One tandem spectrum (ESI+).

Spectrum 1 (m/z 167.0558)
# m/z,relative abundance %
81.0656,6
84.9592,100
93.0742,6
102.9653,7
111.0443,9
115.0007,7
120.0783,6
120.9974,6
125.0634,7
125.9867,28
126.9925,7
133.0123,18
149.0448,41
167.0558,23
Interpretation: Likely siloxane background ion. A better scan would help confirm this. Elutes at 5.5 min.

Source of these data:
Sample origin: Eggerthella lenta
MS platform: maXis
Preparation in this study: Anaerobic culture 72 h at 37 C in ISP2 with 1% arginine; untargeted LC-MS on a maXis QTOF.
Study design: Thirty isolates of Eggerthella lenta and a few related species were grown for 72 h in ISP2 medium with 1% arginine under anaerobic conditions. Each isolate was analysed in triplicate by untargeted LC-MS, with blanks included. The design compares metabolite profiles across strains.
Time: 72 h
Strain: 22C
Setting: anaerobic, 37 C
Medium: ISP2 with 1% arginine
Method: maXis
Project: UCSF E lenta cultures of 30 isolates
